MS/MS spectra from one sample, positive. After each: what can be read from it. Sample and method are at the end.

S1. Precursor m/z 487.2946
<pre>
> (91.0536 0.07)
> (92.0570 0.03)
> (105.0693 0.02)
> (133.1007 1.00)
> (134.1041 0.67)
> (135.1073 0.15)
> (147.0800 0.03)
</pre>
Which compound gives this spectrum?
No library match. Formula candidates: C31H39N2O3+ (87% of fragment height). Small ions: 133.1007 C10H13+, 91.0536 C7H7+. RT = 7.6 min

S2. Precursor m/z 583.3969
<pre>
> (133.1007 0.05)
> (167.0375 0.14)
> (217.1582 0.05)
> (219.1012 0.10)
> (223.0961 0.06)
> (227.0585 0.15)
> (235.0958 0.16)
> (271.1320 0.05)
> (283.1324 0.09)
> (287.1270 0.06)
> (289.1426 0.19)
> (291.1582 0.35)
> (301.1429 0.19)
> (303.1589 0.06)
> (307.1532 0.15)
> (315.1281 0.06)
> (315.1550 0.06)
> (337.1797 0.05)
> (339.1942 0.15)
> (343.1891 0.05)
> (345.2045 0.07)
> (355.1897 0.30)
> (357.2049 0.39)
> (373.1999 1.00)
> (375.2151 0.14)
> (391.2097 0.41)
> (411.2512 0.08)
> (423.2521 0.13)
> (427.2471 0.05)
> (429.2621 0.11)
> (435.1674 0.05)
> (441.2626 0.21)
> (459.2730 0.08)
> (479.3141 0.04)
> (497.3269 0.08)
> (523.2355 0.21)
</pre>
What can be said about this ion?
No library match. Formula candidates: C36H55O6+ (86% of fragment height). Under C36H55O6+: fragment formulas: 497.3269 C31H45O5+, 479.3141 C31H43O4+, 459.2730 C27H39O6+, 441.2626 C27H37O5+, 429.2621 C26H37O5+, 427.2471 C26H35O5+, 423.2521 C27H35O4+, 411.2512 C26H35O4+, 391.2097 C22H31O6+, 375.2151 C22H31O5+, 373.1999 C22H29O5+, 357.2049 C22H29O4+, 355.1897 C22H27O4+, 345.2045 C21H29O4+, 343.1891 C21H27O4+, 339.1942 C22H27O3+, 337.1797 C22H25O3+, 307.1532 C17H23O5+, 303.1589 C18H23O4+, 301.1429 C18H21O4+, 291.1582 C17H23O4+, 289.1426 C17H21O4+, 287.1270 C17H19O4+, 283.1324 C18H19O3+, 271.1320 C17H19O3+, 235.0958 C13H15O4+, 223.0961 C12H15O4+, 219.1012 C13H15O3+, 217.1582 C15H21O+, 133.1007 C10H13+. RT = 7.6 min

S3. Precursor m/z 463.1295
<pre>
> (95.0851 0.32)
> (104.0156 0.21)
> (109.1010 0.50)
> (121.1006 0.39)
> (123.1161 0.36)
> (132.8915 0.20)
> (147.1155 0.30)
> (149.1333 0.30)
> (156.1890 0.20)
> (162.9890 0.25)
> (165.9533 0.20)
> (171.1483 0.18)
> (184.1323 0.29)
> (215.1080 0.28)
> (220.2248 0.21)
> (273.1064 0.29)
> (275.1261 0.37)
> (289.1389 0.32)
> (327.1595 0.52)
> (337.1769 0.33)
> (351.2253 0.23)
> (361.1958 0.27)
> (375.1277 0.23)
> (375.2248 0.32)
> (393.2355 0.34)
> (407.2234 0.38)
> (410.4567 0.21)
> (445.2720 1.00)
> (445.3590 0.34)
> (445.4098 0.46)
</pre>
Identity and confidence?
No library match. No confident formula. Small ions: 123.1161 C9H15+, 121.1006 C9H13+, 109.1010 C8H13+, 95.0851 C7H11+. RT = 7.6 min

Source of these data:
Source given for the study: soil microbial community
MS platform: LTQ Orbitrap Velos Pro
Sample: treatment: dry soil, no rewetting; method: LC-MS/MS positive mode, reversed-phase lipidomics; time: 0 min after wet-up; material: arid grassland soil
Project: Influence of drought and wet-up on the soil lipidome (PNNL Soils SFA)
